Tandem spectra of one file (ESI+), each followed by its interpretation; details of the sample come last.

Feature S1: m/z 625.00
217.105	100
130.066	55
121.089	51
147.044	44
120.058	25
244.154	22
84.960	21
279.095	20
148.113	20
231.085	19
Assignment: Likely inorganic or metal-containing ion. A better scan would help confirm this. It comes off at 144 s.

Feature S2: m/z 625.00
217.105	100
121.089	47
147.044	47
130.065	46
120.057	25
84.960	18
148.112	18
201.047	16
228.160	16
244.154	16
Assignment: Likely inorganic or metal-containing ion. A better scan would help confirm this. It comes off at 145 s.

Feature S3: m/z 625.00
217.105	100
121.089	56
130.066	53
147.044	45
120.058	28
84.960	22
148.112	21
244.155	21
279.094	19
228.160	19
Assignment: Likely inorganic or metal-containing ion. A better scan would help confirm this. It comes off at 145 s.

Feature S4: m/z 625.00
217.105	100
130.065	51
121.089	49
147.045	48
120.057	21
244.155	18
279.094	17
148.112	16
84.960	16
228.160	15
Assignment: Likely inorganic or metal-containing ion. A better scan would help confirm this. It comes off at 145 s.

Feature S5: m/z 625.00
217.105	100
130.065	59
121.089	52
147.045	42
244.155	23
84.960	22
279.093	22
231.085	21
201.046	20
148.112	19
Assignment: Likely inorganic or metal-containing ion. A better scan would help confirm this. It comes off at 144 s.

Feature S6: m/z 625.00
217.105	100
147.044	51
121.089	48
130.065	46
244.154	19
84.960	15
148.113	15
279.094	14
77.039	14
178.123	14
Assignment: Likely inorganic or metal-containing ion. A better scan would help confirm this. It comes off at 146 s.

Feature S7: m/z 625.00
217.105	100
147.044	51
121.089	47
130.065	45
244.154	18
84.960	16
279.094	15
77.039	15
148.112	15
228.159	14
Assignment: Likely inorganic or metal-containing ion. A better scan would help confirm this. It comes off at 146 s.

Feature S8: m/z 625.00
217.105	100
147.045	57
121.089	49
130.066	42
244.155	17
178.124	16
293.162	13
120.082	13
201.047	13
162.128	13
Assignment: Likely inorganic or metal-containing ion. A better scan would help confirm this. It comes off at 146 s.

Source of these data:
Source given for the study: cover crops
This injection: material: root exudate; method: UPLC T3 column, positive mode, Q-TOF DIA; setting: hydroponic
Dataset: CoverCrop RootExudates LCMS/MS DIA
